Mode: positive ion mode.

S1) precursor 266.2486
67.0552 -> 39 <C5H7+ (loss of C12H25NO)>; 69.0709 -> 47 <C5H9+ (loss of C12H23NO)>; 81.0708 -> 80 <C6H9+ (loss of C11H23NO)>
83.0863 -> 62 <C6H11+ (loss of C11H21NO)>; 95.0862 -> 100 <C7H11+ (loss of C10H21NO)>; 97.1017 -> 40 <C7H13+ (loss of C10H19NO)>
109.1020 -> 66 <C8H13+ (loss of C9H19NO)>; 123.1170 -> 37 <C9H15+ (loss of C8H17NO)>; 231.2109 -> 53
249.2220 -> 55 <C17H29O+ (loss of NH3)>
Annotation: A weak lead: FA 17:1;O amide, C17H33NO2, [M+H-H2O]+. Estimated probability 0.56. Collision energy 30.

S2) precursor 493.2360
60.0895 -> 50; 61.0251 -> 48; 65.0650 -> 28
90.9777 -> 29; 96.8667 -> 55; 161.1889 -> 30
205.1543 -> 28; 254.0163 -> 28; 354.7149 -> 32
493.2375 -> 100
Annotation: Ion formula probably C28H38KO5+. This ion alone may not settle the call. Much of the strong signal is not assigned to this ion. Collision energy 30.

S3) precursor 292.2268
57.0709 -> 54 <C4H9+>; 109.1019 -> 24 <C8H13+ (loss of C10H17NO2)>; 127.1119 -> 42 <C8H15O+ (loss of C10H15NO)>
149.0967 -> 94 <C10H13O+ (loss of C8H17NO)>; 163.1119 -> 29 <C11H15O+ (loss of C7H15NO)>; 177.1275 -> 30 <C12H17O+ (loss of C6H13NO)>
179.1435 -> 100 <C12H19O+ (loss of C6H11NO)>; 247.2056 -> 42; 275.2011 -> 81 <C18H27O2+ (loss of NH3)>
292.2254 -> 41 <C18H30NO2+ (precursor)>
Annotation: Ion formula probably C18H30NO2+. Estimated probability 0.81. Collision energy 30.

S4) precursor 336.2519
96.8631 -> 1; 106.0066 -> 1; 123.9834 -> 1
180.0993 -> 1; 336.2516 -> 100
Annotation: Composition C18H35NNaO3+; not identified further. This ion alone may not settle the call. Collision energy 30.

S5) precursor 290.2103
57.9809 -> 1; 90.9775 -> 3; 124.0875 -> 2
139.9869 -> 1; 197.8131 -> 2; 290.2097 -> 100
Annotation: Composition C16H29NNaO2+; not identified further. This ion alone may not settle the call. Collision energy 30.

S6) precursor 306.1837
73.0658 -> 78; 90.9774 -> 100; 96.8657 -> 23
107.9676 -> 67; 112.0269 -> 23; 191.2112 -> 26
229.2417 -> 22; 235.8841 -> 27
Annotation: Composition C16H29KNO2+; not identified further. This ion alone may not settle the call. Collision energy 30.

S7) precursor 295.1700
59.0501 -> 9 <C3H7O+>; 90.9775 -> 12; 91.0550 -> 100 <C7H7+>
96.9225 -> 8; 105.0341 -> 11 <C7H5O+ (loss of C13H18O)>; 117.0705 -> 24 <C9H9+ (loss of C11H14O2)>
119.0860 -> 17 <C9H11+ (loss of C11H12O2)>; 129.0703 -> 18 <C10H9+ (loss of C10H14O2)>; 145.0653 -> 13 <C10H9O+ (loss of C10H14O)>
219.1176 -> 14 <C17H15+ (loss of C3H8O2)>
Annotation: Ion formula probably C20H23O2+. Estimated probability 0.74. Collision energy 30.

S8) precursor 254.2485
57.0709 -> 51 <C4H9+ (loss of C12H23NO)>; 69.0708 -> 54 <C5H9+ (loss of C11H23NO)>; 71.0864 -> 39 <C5H11+ (loss of C11H21NO)>
81.0706 -> 34 <C6H9+ (loss of C10H23NO)>; 83.0866 -> 100 <C6H11+ (loss of C10H21NO)>; 97.1018 -> 64 <C7H13+ (loss of C9H19NO)>
135.1169 -> 39 <C10H15+ (loss of C6H17NO)>; 219.2116 -> 60 <C16H27+ (loss of H2O + NH3)>; 237.2214 -> 34
254.2485 -> 79 <C16H32NO+ (precursor)>
Annotation: Ion C16H32NO+, likely [M+H]+ of C16H31NO; structure open. Likely class: Fatty Acyls. Estimated probability 0.74. Collision energy 30.

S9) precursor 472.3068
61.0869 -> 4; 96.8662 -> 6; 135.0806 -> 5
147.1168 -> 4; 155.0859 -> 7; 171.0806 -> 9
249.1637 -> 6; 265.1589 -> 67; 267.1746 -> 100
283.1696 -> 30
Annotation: Ion formula probably C28H42NO5+. Collision energy 30.

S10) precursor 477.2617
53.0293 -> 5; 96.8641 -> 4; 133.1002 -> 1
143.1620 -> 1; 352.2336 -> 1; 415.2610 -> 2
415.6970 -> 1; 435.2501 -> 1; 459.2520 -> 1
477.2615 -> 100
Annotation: Ion formula probably C28H38NaO5+. This ion alone may not settle the call. Collision energy 30.

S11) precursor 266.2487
67.0553 -> 48 <C5H7+ (loss of C12H25NO)>; 69.0709 -> 58 <C5H9+ (loss of C12H23NO)>; 81.0708 -> 87 <C6H9+ (loss of C11H23NO)>
83.0864 -> 64 <C6H11+ (loss of C11H21NO)>; 95.0863 -> 100 <C7H11+ (loss of C10H21NO)>; 97.1018 -> 40 <C7H13+ (loss of C10H19NO)>
109.1017 -> 64 <C8H13+ (loss of C9H19NO)>; 123.1173 -> 37 <C9H15+ (loss of C8H17NO)>; 231.2117 -> 55 <C17H27+ (loss of H2O + NH3)>
249.2226 -> 49 <C17H29O+ (loss of NH3)>
Annotation: A weak lead: FA 17:1;O amide, C17H33NO2, [M+H-H2O]+. Estimated probability 0.56. Collision energy 30.

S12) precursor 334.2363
92.8609 -> 1; 119.0965 -> 1; 151.1276 -> 1
194.1160 -> 2 <C9H17NNaO2+ (loss of C9H16O)>; 215.1284 -> 1; 245.1046 -> 1
334.2360 -> 100 <C18H33NNaO3+ (precursor)>
Annotation: Ion formula probably C18H33NNaO3+. Estimated probability 0.74. Collision energy 30.

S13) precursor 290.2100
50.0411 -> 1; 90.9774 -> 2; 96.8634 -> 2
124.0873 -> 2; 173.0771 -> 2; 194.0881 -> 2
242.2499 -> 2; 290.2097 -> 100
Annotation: Composition C16H29NNaO2+; not identified further. This ion alone may not settle the call. Collision energy 30.

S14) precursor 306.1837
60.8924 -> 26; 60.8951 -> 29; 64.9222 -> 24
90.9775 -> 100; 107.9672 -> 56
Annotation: Composition C16H29KNO2+; not identified further. This ion alone may not settle the call. Collision energy 30.

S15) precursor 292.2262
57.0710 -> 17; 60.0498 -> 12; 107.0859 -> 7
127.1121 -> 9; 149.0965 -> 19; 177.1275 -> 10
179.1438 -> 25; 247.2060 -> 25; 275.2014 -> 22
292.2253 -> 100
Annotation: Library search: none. No formula scored well. Mass differences fit NH3 to 275.2014, CH3NO to 247.2060. By mass alone: 127.1121 C8H15O+, 107.0859 C8H11+. Collision energy 30.
